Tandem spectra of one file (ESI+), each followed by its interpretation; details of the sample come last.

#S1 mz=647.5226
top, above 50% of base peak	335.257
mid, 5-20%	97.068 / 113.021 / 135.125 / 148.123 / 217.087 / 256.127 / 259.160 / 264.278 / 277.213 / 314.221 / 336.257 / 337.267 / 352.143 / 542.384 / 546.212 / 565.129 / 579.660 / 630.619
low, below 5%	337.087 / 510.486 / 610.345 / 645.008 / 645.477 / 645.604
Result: Best ion formula, uncertain: C38H72NaO6+. Retention 360 s.
Peak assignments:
  113.021 C3H6NaO3+
  277.213 C16H30NaO2+

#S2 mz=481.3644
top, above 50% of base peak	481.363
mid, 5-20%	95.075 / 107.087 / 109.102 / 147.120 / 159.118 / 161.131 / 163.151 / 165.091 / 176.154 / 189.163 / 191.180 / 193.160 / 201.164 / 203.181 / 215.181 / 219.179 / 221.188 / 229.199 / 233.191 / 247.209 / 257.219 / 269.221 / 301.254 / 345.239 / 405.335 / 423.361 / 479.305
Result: Ion C30H50NaO3+, likely [M+Na]+ of C30H50O3; structure open. A better scan would help confirm this. Retention 275 s.
Peak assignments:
  107.087 C8H11+
  109.102 C8H13+
  159.118 C12H15+
  165.091 C10H13O2+
  191.180 C14H23+
  193.160 C13H21O+
  201.164 C15H21+
  203.181 C15H23+
  215.181 C16H23+
  221.188 C13H26NaO+
  233.191 C16H25O+
  301.254 C21H33O+
  345.239 C20H34NaO3+
  481.363 C30H50NaO3+ (precursor)

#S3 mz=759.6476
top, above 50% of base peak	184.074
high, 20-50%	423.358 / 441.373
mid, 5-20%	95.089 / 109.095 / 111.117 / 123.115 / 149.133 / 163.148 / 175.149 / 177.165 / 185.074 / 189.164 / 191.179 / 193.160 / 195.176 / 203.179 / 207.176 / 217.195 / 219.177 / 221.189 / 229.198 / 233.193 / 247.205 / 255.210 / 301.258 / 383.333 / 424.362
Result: Low-mass fragments fit 149.133 C11H17+, 111.117 C8H15+. Retention 274 s.

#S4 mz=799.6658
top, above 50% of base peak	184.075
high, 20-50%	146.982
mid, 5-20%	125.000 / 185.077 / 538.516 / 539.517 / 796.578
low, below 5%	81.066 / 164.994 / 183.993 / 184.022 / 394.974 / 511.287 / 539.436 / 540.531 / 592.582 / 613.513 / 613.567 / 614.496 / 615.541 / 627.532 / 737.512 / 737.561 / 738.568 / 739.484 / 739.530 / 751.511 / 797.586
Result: Likely the lipid SM 41:2;O2 (C46H91N2O6P, [M+H]+). Retention 378 s.
Peak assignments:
  125.000 C2H6O4P+
  539.517 C33H67N2O3+

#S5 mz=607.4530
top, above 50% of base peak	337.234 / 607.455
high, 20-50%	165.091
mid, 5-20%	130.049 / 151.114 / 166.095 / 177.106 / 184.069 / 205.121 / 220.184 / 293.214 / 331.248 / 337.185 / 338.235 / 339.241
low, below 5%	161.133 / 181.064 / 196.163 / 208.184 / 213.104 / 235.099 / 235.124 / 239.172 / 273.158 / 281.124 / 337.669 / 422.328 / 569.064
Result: Best ion formula, uncertain: C34H64NaO7+. Retention 280 s.
Peak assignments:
  161.133 C12H17+
  165.091 C10H13O2+
  205.121 C11H18NaO2+
  235.099 C13H15O4+
  293.214 C18H29O3+
  331.248 C18H35O5+
  337.234 C18H34NaO4+
  339.241 C16H35O7+
  607.455 C34H64NaO7+ (precursor)

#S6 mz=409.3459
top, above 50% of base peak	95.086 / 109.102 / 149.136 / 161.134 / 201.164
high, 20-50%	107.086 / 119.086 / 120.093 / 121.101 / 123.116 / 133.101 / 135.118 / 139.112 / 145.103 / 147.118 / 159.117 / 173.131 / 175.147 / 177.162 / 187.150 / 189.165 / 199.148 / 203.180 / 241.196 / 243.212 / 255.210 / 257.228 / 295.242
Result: Best ion formula, uncertain: C29H45O+. Possibly formed in the source. Retention 350 s.
Peak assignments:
  95.086 C7H11+
  107.086 C8H11+
  109.102 C8H13+
  119.086 C9H11+
  121.101 C9H13+
  123.116 C9H15+
  133.101 C10H13+
  135.118 C10H15+
  139.112 C9H15O+
  147.118 C11H15+
  159.117 C12H15+
  161.134 C12H17+
  175.147 C13H19+
  187.150 C14H19+
  189.165 C14H21+
  199.148 C15H19+
  201.164 C15H21+
  203.180 C15H23+
  241.196 C18H25+
  243.212 C18H27+
  255.210 C19H27+
  257.228 C19H29+
  295.242 C22H31+

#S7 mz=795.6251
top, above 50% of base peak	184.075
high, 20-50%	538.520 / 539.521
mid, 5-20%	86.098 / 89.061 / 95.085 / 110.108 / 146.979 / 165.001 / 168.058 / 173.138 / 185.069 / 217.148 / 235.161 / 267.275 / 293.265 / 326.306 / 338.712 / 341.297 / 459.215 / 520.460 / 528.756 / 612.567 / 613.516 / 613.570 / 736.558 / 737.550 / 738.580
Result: Precursor loses C3H9N to 736.558. Low-mass fragments fit 89.061 C4H9O2+, 86.098 C5H12N+. Retention 380 s.

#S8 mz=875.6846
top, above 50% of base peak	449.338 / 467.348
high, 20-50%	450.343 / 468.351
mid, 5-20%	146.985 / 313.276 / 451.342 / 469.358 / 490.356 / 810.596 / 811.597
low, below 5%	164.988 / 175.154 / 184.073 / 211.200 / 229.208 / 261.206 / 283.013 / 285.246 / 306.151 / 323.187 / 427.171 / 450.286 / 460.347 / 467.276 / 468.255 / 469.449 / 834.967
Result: Best ion formula, uncertain: C58H92NaO4+. Another ion of the same compound would help confirm this. Retention 364 s.
Peak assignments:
  313.276 C19H37O3+
  449.338 C29H46NaO2+
  467.348 C29H48NaO3+

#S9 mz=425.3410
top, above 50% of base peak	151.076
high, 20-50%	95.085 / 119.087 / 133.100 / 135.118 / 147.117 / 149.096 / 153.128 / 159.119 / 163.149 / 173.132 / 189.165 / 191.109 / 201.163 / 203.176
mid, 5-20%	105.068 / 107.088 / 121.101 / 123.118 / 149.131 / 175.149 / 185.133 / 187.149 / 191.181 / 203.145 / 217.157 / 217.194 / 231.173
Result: Best ion formula, uncertain: C29H45O2+. Retention 264 s.
Peak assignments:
  95.085 C7H11+
  119.087 C9H11+
  121.101 C9H13+
  123.118 C9H15+
  133.100 C10H13+
  135.118 C10H15+
  147.117 C11H15+
  149.096 C10H13O+
  151.076 C9H11O2+
  153.128 C10H17O+
  163.149 C12H19+
  173.132 C13H17+
  175.149 C13H19+
  185.133 C14H17+
  187.149 C14H19+
  189.165 C14H21+
  191.181 C14H23+
  201.163 C15H21+
  203.145 C14H19O+
  217.194 C16H25+
  231.173 C16H23O+

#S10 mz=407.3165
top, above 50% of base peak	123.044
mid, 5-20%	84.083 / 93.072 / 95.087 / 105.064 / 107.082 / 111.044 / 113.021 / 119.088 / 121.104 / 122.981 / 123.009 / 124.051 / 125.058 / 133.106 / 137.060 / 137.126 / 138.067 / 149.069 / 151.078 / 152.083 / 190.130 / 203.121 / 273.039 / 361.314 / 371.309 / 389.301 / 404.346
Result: Best ion formula, uncertain: C25H43O4+. Retention 309 s.
Peak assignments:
  95.087 C7H11+
  111.044 C6H7O2+
  123.044 C7H7O2+
  137.060 C8H9O2+
  361.314 C24H41O2+

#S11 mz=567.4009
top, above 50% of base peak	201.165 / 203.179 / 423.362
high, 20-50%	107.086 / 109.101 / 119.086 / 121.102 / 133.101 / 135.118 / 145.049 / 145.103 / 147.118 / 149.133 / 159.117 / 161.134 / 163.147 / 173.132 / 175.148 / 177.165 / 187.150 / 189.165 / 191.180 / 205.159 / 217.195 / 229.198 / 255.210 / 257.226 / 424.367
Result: Best ion formula, uncertain: C36H55O5+. A better scan would help confirm this. Retention 311 s.
Peak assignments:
  107.086 C8H11+
  109.101 C8H13+
  119.086 C9H11+
  121.102 C9H13+
  133.101 C10H13+
  135.118 C10H15+
  145.049 C6H9O4+
  147.118 C11H15+
  149.133 C11H17+
  159.117 C12H15+
  161.134 C12H17+
  163.147 C12H19+
  173.132 C13H17+
  175.148 C13H19+
  177.165 C13H21+
  187.150 C14H19+
  189.165 C14H21+
  191.180 C14H23+
  201.165 C15H21+
  203.179 C15H23+
  205.159 C14H21O+
  217.195 C16H25+
  255.210 C19H27+
  257.226 C19H29+
  423.362 C30H47O+

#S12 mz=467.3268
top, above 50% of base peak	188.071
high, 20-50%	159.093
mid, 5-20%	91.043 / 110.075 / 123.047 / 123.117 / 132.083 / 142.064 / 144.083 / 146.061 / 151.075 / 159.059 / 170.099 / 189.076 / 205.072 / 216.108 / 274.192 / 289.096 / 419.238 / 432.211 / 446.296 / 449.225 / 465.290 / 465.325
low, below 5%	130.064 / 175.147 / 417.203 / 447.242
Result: Tentatively the lipid FA 18:2 amide of tryptophan (C29H42N2O3, [M+H]+). Retention 320 s.
Peak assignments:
  123.117 C9H15+
  142.064 C10H8N+
  146.061 C9H8NO+
  151.075 C9H11O2+
  159.093 C10H11N2+
  188.071 C11H10NO2+

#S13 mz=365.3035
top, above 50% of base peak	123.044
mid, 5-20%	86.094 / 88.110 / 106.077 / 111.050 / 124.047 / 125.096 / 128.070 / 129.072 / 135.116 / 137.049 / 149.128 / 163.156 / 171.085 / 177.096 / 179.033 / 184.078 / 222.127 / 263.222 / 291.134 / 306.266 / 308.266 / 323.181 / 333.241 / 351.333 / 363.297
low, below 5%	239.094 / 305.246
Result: Ion C23H41O3+, likely [M+H]+ of C23H40O3; structure open. A better scan would help confirm this. Retention 285 s.
Peak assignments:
  123.044 C7H7O2+
  125.096 C8H13O+
  135.116 C10H15+

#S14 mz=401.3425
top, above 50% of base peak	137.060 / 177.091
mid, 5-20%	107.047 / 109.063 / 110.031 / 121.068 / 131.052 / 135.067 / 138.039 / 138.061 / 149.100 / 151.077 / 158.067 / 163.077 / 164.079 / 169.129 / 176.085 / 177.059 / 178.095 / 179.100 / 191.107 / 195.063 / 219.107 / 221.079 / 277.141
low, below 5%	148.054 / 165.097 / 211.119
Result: Ion C27H45O2+, likely [M+H]+ of C27H44O2; structure open. A better scan would help confirm this. Retention 363 s.
Structure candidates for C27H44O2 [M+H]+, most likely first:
  2,8-dimethyl-2-(4,8,12-trimethyltridecyl)chromen-6-ol, Cc1cc(O)cc2c1OC(C)(CCCC(C)CCCC(C)CCCC(C)C)C=C2 0.16
  CC(=CCCC(C)CCCC1(C)CCc2cc(O)cc(C)c2O1)CCCC(C)C 0.09
  CC(C)=CCCC(C)CCCC(C)CCCC1(C)CCc2cc(O)cc(C)c2O1 0.08
  CC(=CCCC1(C)CCc2cc(O)cc(C)c2O1)CCCC(C)CCCC(C)C 0.06
  not listed 0.61
Peak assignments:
  137.060 C8H9O2+
  151.077 C9H11O2+
  163.077 C10H11O2+
  177.091 C11H13O2+
  191.107 C12H15O2+

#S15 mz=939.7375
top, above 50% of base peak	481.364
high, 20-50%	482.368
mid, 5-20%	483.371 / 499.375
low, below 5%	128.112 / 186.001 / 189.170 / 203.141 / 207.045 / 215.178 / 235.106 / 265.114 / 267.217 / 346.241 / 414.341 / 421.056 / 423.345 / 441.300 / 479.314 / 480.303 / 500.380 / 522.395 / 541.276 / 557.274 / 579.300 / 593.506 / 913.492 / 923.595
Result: Best ion formula, uncertain: C60H100NaO6+. Retention 276 s.
Peak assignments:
  481.364 C30H50NaO3+

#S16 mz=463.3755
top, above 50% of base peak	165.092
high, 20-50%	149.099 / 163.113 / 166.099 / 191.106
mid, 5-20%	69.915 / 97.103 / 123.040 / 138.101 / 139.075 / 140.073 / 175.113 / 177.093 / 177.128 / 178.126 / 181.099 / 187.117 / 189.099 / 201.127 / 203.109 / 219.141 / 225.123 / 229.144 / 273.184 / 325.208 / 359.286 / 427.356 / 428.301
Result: Best ion formula, uncertain: C29H51O4+. Retention 354 s.
Peak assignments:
  139.075 C8H11O2+
  163.113 C11H15O+
  165.092 C10H13O2+
  175.113 C12H15O+
  177.128 C12H17O+
  191.106 C12H15O2+
  201.127 C14H17O+
  229.144 C12H21O4+
  427.356 C29H47O2+

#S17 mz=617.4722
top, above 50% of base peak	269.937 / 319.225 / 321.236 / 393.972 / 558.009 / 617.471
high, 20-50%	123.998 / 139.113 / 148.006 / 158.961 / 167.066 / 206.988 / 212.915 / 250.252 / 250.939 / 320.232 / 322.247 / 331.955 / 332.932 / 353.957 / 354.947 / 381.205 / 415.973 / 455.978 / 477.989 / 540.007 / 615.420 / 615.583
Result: Best ion formula, uncertain: C36H66NaO6+. A better scan would help confirm this. Some main peaks are unassigned, so the spectrum may be mixed. Retention 381 s.

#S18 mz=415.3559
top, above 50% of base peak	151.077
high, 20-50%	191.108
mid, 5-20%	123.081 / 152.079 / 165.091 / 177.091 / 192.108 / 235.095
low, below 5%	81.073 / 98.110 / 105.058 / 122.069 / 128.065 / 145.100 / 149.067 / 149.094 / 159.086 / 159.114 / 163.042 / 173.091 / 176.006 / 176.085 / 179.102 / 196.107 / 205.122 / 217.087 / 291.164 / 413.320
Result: Best ion formula, uncertain: C28H47O2+. Likely class: Prenol lipids. Retention 382 s.
Structure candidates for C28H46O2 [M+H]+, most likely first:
  CC(C)=CCCC(C)CCCC(C)CCCC1(C)CCc2cc(O)c(C)c(C)c2O1 0.28
  CC(C)=CCCC(C)CCCC(C)CCCC1(C)CCc2c(C)c(O)cc(C)c2O1 0.13
  not listed 0.59
Peak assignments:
  123.081 C8H11O+
  145.100 C11H13+
  151.077 C9H11O2+
  165.091 C10H13O2+
  177.091 C11H13O2+
  191.108 C12H15O2+

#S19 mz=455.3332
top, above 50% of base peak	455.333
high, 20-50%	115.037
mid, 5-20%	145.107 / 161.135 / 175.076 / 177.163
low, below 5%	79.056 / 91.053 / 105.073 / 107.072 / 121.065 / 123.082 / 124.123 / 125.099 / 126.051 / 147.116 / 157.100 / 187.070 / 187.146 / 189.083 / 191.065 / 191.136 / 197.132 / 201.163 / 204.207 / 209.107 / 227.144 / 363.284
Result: The ion is C24H48NaO6+. A better scan would help confirm this. Retention 270 s.

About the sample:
Organism: Mus musculus
Mass spectrometer: impact
Run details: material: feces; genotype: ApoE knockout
Dataset: ApoE-Knockout Mice Hypoxia Antibiotics
Tags: Fecal, Mouse, Hypoxia
Accession: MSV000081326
